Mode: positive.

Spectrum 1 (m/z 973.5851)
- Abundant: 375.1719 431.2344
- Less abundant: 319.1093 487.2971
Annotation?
Best ion formula, uncertain: C58H87O8P2+. Confidence 0.83. tR 371 s.
Fragment ions: 487.2971: C29H44O4P+; 431.2344: C25H36O4P+; 375.1719: C21H28O4P+; 319.1093: C17H20O4P+
Structure candidates for C29H43O4P [2M+H]+, most likely first: CC(C)(C)c1cc2c(c(C(C)(C)C)c1)OP(=O)(O)Oc1c(cc(C(C)(C)C)cc1C(C)(C)C)C2 (30%); other (70%)

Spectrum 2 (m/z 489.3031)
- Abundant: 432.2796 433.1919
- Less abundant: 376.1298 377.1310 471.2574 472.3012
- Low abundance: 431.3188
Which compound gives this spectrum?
Best ion formula, uncertain: C29H44O4P+. What was isolated is the M+2 isotope of that ion. tR 363 s.

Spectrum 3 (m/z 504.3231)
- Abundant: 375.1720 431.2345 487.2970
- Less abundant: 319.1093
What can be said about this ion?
Best ion formula, uncertain: C29H47NO4P+. Confidence 0.59. tR 367 s.
Fragment ions: 487.2970: C29H44O4P+; 431.2345: C25H36O4P+; 375.1720: C21H28O4P+; 319.1093: C17H20O4P+
Structure candidates for C29H43O4P [M+NH4]+, most likely first: CC(C)(C)c1cc2c(c(C(C)(C)C)c1)OP(=O)(O)Oc1c(cc(C(C)(C)C)cc1C(C)(C)C)C2 (47%); other (53%)

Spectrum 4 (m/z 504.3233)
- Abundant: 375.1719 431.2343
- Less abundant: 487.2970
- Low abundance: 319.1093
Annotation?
Best ion formula, uncertain: C29H47NO4P+. Confidence 0.59. tR 358 s.
Fragment ions: 487.2970: C29H44O4P+; 431.2343: C25H36O4P+; 375.1719: C21H28O4P+; 319.1093: C17H20O4P+
Structure candidates for C29H43O4P [M+NH4]+, most likely first: CC(C)(C)c1cc2c(c(C(C)(C)C)c1)OP(=O)(O)Oc1c(cc(C(C)(C)C)cc1C(C)(C)C)C2 (47%); other (53%)

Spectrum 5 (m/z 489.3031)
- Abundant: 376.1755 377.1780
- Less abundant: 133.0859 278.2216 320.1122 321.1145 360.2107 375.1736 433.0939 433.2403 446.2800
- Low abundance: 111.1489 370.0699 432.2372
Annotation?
Best ion formula, uncertain: C29H44O4P+. What was isolated is the M+2 isotope of that ion. tR 363 s.

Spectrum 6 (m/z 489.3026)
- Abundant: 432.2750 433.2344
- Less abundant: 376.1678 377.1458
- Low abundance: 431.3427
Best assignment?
Best ion formula, uncertain: C29H44O4P+. What was isolated is the M+2 isotope of that ion. tR 374 s.

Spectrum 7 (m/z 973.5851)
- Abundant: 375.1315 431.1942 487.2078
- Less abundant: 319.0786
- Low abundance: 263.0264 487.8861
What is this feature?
Best ion formula, uncertain: C58H87O8P2+. A better scan would help confirm this. tR 371 s.

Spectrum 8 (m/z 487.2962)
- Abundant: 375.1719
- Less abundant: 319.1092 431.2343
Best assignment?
[M+H]+ of C29H43O4P; best candidate, uncertain: CC(C)(C)c1cc2c(c(C(C)(C)C)c1)OP(=O)(O)Oc1c(cc(C(C)(C)C)cc1C(C)(C)C)C2. Likely class: Organic phosphoric acids and derivatives. Confidence 0.54. tR 378 s.
Fragment ions: 431.2343: C25H36O4P+; 375.1719: C21H28O4P+; 319.1092: C17H20O4P+
Structure candidates for C29H43O4P [M+H]+, most likely first: CC(C)(C)c1cc2c(c(C(C)(C)C)c1)OP(=O)(O)Oc1c(cc(C(C)(C)C)cc1C(C)(C)C)C2 (54%); CC(C)(C)c1ccc2c(C(C)(C)C)c1Cc1c(C(C)(C)C)ccc(c1C(C)(C)C)OP(=O)(O)O2 (4%); COP1(=O)Oc2c(cc(C(C)(C)C)cc2C(C)(C)C)-c2cc(C(C)(C)C)cc(C(C)(C)C)c2O1 (4%); CC(C)(C)c1cc2c(c(C(C)(C)C)c1)Cc1c(cc(C(C)(C)C)cc1C(C)(C)C)OP(=O)(O)O2 (4%); other (34%)

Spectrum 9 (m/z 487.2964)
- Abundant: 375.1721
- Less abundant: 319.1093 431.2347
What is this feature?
[M+H]+ of C29H43O4P; best candidate, uncertain: CC(C)(C)c1cc2c(c(C(C)(C)C)c1)OP(=O)(O)Oc1c(cc(C(C)(C)C)cc1C(C)(C)C)C2. Likely class: Organic phosphoric acids and derivatives. Confidence 0.54. tR 367 s.
Fragment ions: 431.2347: C25H36O4P+; 375.1721: C21H28O4P+; 319.1093: C17H20O4P+
Structure candidates for C29H43O4P [M+H]+, most likely first: CC(C)(C)c1cc2c(c(C(C)(C)C)c1)OP(=O)(O)Oc1c(cc(C(C)(C)C)cc1C(C)(C)C)C2 (54%); CC(C)(C)c1ccc2c(C(C)(C)C)c1Cc1c(C(C)(C)C)ccc(c1C(C)(C)C)OP(=O)(O)O2 (4%); COP1(=O)Oc2c(cc(C(C)(C)C)cc2C(C)(C)C)-c2cc(C(C)(C)C)cc(C(C)(C)C)c2O1 (4%); CC(C)(C)c1cc2c(c(C(C)(C)C)c1)Cc1c(cc(C(C)(C)C)cc1C(C)(C)C)OP(=O)(O)O2 (4%); other (34%)

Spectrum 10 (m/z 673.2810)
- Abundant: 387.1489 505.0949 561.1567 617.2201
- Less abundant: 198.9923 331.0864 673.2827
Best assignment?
Losses from the precursor: C4H8 to 617.2201. Ranked ion formulas (unconfirmed): C33H46NaO13+ 0.61. Top candidate: [M+Na]+ of C33H46O13. Under C33H46NaO13+: fragments: 617.2201 C29H38NaO13+, 561.1567 C25H30NaO13+, 505.0949 C21H22NaO13+, 387.1489 C14H27O12+, 331.0864 C10H19O12+. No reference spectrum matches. tR 394 s.

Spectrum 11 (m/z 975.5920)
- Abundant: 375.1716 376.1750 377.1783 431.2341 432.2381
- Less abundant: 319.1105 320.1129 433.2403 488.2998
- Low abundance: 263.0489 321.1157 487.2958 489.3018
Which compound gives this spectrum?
Best ion formula, uncertain: C58H87O8P2+. What was isolated is the M+2 isotope of that ion. Confidence 0.76. tR 372 s.

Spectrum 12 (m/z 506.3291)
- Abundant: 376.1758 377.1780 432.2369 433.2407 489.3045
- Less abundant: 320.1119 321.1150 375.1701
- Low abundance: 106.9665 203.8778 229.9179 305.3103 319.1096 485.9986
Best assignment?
Best ion formula, uncertain: C29H47NO4P+. What was isolated is the M+2 isotope of that ion. tR 363 s.

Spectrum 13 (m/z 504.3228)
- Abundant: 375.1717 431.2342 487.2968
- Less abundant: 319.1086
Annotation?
Best ion formula, uncertain: C29H47NO4P+. Confidence 0.59. tR 377 s.
Fragment ions: 487.2968: C29H44O4P+; 431.2342: C25H36O4P+; 375.1717: C21H28O4P+; 319.1086: C17H20O4P+
Structure candidates for C29H43O4P [M+NH4]+, most likely first: CC(C)(C)c1cc2c(c(C(C)(C)C)c1)OP(=O)(O)Oc1c(cc(C(C)(C)C)cc1C(C)(C)C)C2 (47%); other (53%)

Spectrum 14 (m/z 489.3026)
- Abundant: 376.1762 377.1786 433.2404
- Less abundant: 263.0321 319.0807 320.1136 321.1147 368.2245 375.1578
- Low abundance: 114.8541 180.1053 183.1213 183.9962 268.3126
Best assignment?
Best ion formula, uncertain: C29H44O4P+. What was isolated is the M+2 isotope of that ion. tR 374 s.

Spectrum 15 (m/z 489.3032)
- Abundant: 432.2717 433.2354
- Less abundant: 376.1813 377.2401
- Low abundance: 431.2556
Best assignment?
Best ion formula, uncertain: C29H44O4P+. What was isolated is the M+2 isotope of that ion. tR 355 s.

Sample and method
Source: Homo sapiens
Mass spectrometer: LTQ Velos ETD
Clinical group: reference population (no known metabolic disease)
Method: lipidomics LC-MS/MS positive mode
Material: cerebrospinal fluid
Title: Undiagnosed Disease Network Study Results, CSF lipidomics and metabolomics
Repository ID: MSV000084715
